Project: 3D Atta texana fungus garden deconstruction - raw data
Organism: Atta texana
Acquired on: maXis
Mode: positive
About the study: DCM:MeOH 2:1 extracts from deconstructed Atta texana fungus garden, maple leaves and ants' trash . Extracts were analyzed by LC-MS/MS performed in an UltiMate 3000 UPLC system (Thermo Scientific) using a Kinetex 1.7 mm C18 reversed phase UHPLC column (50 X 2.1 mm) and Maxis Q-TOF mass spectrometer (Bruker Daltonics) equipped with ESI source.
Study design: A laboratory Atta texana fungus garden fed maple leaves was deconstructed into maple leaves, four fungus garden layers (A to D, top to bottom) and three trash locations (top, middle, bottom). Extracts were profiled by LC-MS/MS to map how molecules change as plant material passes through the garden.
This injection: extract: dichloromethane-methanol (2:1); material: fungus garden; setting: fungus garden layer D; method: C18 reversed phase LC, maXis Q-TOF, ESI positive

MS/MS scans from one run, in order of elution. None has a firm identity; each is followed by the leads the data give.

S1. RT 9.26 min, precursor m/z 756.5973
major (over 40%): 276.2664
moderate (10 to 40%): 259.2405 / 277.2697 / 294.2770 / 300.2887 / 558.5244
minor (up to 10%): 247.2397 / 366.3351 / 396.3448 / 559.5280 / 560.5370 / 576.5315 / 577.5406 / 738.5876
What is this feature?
Ion formula C43H82NO9+; adduct and structure open.

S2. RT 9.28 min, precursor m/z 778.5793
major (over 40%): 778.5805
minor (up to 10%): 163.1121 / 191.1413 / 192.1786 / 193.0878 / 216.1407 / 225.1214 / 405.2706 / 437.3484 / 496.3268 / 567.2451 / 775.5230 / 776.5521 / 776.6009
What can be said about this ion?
Best ion formula, uncertain: C43H81NNaO9+. This scan alone may not settle the call.

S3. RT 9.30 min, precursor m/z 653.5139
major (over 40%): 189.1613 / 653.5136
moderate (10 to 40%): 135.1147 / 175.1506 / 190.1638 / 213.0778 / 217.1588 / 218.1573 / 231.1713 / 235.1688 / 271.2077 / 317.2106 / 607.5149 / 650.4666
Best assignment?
Best ion formula, uncertain: C42H69O5+. Some main peaks are unassigned, so the spectrum may be mixed.

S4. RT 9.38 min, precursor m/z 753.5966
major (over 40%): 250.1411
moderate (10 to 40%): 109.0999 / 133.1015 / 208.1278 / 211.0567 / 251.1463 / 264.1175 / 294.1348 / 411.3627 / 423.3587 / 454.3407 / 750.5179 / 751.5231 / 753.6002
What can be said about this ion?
A weak lead: HexCer 37:4;O2, C43H77NO8, [M+NH4]+. This scan alone may not settle the call.
Peak assignments: 753.6002 = C43H81N2O8+ (precursor) | 454.3407 = C25H46N2O5+• | 423.3587 = C25H47N2O3+ | 411.3627 = C29H47O+ | 294.1348 = C15H20NO5+ | 211.0567 = C5H11N2O7+ | 133.1015 = C10H13+

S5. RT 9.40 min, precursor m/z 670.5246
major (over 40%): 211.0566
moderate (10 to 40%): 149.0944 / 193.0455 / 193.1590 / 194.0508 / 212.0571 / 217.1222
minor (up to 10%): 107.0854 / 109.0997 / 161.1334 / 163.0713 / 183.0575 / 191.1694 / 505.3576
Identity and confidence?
Best ion formula, uncertain: C38H72NO8+. This scan alone may not settle the call. Some main peaks are unassigned, so the spectrum may be mixed.

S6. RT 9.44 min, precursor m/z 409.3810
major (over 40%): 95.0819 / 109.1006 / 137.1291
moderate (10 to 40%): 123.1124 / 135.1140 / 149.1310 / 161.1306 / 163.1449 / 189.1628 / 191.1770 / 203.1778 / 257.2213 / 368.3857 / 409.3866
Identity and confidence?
Best ion formula, uncertain: C30H49+. Some main peaks are unassigned, so the spectrum may be mixed.

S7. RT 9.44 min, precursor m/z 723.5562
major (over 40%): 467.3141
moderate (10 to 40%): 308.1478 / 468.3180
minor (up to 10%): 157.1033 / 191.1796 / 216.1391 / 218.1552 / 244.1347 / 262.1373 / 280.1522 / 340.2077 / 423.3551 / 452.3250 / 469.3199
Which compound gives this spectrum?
Best ion formula, uncertain: C46H75O6+. This scan alone may not settle the call.
Peak assignments: 467.3141 = C30H43O4+

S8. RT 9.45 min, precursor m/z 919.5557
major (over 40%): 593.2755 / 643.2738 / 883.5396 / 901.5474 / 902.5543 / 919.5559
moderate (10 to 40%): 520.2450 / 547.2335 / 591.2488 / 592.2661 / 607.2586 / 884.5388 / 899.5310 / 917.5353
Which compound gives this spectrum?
Ion C55H75N4O8+, likely [M+H]+ of C55H74N4O8; structure open.
Peak assignments: 919.5559 = C55H75N4O8+ (precursor) | 902.5543 = C55H74N4O7+• | 901.5474 = C55H73N4O7+ (H2O lost) | 883.5396 = C55H71N4O6+ (2 H2O lost) | 643.2738 = C35H39N4O8+ | 607.2586 = C37H37NO7+• | 593.2755 = C35H37N4O5+ | 591.2488 = C36H35N2O6+ | 520.2450 = C29H34N3O6+
